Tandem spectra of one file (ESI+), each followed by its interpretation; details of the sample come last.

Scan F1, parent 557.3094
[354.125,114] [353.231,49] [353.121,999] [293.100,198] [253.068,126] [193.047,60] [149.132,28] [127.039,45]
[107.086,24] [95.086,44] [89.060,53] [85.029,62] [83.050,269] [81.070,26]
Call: Low-mass fragments fit 89.060 C4H9O2+, 85.029 C4H5O2+, 83.050 C5H7O+. No formula scored well. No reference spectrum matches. Elutes at 7.7 min.

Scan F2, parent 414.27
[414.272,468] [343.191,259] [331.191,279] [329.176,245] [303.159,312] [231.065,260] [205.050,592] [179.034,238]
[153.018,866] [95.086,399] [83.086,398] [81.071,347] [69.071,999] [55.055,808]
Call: Low-mass fragments fit 95.086 C7H11+. No formula scored well. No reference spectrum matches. Elutes at 8.0 min.

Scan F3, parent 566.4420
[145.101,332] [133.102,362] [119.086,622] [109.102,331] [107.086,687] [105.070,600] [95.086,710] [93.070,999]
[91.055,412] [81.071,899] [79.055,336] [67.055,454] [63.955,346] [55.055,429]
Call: Low-mass fragments fit 107.086 C8H11+, 95.086 C7H11+, 93.070 C7H9+. No formula scored well. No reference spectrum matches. Elutes at 8.2 min.

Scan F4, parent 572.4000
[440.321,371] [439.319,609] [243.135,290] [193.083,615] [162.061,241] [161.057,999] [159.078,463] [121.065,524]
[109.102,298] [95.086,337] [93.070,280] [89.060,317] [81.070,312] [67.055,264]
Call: Low-mass fragments fit 121.065 C8H9O+, 95.086 C7H11+, 89.060 C4H9O2+. Often a marker: 89.060 (polyethylene glycol unit); isomers are possible. No formula scored well. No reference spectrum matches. Elutes at 8.2 min.

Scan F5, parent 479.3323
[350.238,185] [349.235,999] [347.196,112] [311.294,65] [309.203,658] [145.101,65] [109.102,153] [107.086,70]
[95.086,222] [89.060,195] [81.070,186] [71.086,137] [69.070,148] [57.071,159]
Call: Low-mass fragments fit 95.086 C7H11+, 89.060 C4H9O2+, 81.070 C6H9+. Often a marker: 89.060 (polyethylene glycol unit); isomers are possible. No formula scored well. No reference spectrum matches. Elutes at 8.2 min.

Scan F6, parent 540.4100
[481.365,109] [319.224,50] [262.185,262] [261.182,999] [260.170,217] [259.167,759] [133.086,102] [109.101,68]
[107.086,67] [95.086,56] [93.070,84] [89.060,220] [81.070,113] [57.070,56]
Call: Low-mass fragments fit 133.086 C6H13O3+, 89.060 C4H9O2+, 81.070 C6H9+. Often a marker: 89.060 (polyethylene glycol unit); isomers are possible. No formula scored well. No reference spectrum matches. Elutes at 8.3 min.

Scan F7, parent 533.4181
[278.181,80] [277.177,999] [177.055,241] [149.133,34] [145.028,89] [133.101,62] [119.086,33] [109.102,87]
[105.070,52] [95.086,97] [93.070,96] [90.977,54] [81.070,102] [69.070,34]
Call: Low-mass fragments fit 95.086 C7H11+, 93.070 C7H9+, 81.070 C6H9+. No formula scored well. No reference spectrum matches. Elutes at 8.3 min.

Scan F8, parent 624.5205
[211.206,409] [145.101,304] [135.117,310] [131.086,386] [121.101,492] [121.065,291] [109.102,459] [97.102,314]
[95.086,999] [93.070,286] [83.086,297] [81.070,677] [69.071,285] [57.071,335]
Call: Low-mass fragments fit 121.101 C9H13+, 95.086 C7H11+, 81.070 C6H9+. No formula scored well. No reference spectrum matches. Elutes at 8.3 min.

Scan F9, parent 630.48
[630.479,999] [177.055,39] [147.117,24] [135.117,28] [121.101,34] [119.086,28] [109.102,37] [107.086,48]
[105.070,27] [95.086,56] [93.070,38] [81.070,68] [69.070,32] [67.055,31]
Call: Low-mass fragments fit 107.086 C8H11+, 95.086 C7H11+, 81.070 C6H9+. No formula scored well. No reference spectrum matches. Elutes at 8.4 min.

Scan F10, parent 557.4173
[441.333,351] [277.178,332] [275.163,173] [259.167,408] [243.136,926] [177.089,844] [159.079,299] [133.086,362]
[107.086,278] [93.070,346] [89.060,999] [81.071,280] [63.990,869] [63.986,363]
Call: Low-mass fragments fit 133.086 C6H13O3+, 93.070 C7H9+, 89.060 C4H9O2+. Often a marker: 133.086 (polyethylene glycol unit), 89.060 (polyethylene glycol unit); isomers are possible. No formula scored well. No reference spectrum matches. Elutes at 8.5 min.

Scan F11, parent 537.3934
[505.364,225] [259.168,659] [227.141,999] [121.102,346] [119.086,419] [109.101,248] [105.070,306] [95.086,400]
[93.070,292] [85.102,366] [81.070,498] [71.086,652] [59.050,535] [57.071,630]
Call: Low-mass fragments fit 119.086 C9H11+, 85.102 C6H13+, 81.070 C6H9+. No formula scored well. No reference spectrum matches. Elutes at 8.5 min.

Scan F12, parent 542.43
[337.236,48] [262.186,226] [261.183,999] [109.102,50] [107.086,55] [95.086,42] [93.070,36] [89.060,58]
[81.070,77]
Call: Low-mass fragments fit 107.086 C8H11+, 89.060 C4H9O2+, 81.070 C6H9+. No formula scored well. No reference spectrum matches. Elutes at 8.6 min.

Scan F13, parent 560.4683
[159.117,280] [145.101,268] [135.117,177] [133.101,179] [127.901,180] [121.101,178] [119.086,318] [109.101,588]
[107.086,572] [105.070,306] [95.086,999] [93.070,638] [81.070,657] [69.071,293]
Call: Low-mass fragments fit 95.086 C7H11+, 93.070 C7H9+, 81.070 C6H9+. No formula scored well. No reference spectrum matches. Elutes at 8.6 min.

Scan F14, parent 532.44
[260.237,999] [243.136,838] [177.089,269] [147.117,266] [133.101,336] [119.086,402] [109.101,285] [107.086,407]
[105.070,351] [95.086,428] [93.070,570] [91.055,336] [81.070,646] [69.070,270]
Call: Low-mass fragments fit 95.086 C7H11+, 93.070 C7H9+, 81.070 C6H9+. No formula scored well. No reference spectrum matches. Elutes at 8.6 min.

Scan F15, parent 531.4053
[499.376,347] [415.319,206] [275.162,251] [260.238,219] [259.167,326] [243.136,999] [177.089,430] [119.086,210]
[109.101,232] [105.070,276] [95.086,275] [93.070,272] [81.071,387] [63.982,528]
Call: Low-mass fragments fit 105.070 C8H9+, 95.086 C7H11+, 81.071 C6H9+. No formula scored well. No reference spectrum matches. Elutes at 8.6 min.

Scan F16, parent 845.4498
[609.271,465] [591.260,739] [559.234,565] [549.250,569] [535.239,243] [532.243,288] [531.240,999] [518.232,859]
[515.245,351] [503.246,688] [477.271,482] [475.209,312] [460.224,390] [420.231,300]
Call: No formula scored well. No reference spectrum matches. Elutes at 8.6 min.

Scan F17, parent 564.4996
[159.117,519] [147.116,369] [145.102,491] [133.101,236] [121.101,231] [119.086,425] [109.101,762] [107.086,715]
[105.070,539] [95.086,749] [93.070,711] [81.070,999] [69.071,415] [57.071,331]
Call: Low-mass fragments fit 109.101 C8H13+, 95.086 C7H11+, 81.070 C6H9+. No formula scored well. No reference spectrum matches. Elutes at 8.6 min.

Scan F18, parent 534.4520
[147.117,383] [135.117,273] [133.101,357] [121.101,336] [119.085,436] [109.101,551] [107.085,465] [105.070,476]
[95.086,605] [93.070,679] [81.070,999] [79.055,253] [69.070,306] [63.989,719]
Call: Low-mass fragments fit 95.086 C7H11+, 93.070 C7H9+, 81.070 C6H9+. No formula scored well. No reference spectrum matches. Elutes at 8.8 min.

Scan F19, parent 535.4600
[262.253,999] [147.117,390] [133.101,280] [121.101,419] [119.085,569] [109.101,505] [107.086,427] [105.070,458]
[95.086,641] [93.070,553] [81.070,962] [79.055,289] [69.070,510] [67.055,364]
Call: Low-mass fragments fit 119.085 C9H11+, 95.086 C7H11+, 81.070 C6H9+. No formula scored well. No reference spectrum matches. Elutes at 8.9 min.

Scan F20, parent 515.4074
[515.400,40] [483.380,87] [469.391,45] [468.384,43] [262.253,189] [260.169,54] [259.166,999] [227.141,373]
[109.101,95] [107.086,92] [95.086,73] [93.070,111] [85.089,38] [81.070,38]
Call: Low-mass fragments fit 109.101 C8H13+, 107.086 C8H11+, 93.070 C7H9+. No formula scored well. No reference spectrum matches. Elutes at 9.2 min.

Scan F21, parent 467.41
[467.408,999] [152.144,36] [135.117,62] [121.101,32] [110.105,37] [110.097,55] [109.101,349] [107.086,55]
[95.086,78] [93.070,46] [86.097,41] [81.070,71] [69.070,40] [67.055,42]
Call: Low-mass fragments fit 109.101 C8H13+, 95.086 C7H11+, 81.070 C6H9+. No formula scored well. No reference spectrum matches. Elutes at 9.2 min.

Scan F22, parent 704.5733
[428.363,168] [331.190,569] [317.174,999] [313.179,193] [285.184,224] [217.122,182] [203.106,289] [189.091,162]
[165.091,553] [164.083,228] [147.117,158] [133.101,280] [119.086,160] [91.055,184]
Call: Low-mass fragments fit 133.101 C10H13+, 119.086 C9H11+, 91.055 C7H7+. Often a marker: 91.055 (benzyl or tropylium); isomers are possible. No formula scored well. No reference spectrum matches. Elutes at 9.7 min.

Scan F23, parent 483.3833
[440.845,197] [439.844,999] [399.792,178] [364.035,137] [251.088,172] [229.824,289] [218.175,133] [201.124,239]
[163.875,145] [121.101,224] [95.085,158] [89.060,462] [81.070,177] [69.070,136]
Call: Low-mass fragments fit 121.101 C9H13+, 95.085 C7H11+, 81.070 C6H9+. No formula scored well. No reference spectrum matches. Elutes at 11.0 min.

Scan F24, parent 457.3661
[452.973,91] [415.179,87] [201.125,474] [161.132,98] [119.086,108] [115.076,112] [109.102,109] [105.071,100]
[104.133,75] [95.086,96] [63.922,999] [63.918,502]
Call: Low-mass fragments fit 119.086 C9H11+, 115.076 C6H11O2+, 109.102 C8H13+. No formula scored well. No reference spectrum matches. Elutes at 11.0 min.

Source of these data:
Sample origin: Euphorbiaceae
Mass spectrometer: Q-Exactive Plus
Preparation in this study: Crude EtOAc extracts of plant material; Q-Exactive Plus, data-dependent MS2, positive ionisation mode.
Setting: New Caledonia
Method: Q-Exactive Plus, ddMS2, positive mode
Extract: ethyl acetate
Material: plant crude extract
Study: New Caledonian Euphorbiaceae part1
Tags: euphorbiaceae, new-caledonia
Repository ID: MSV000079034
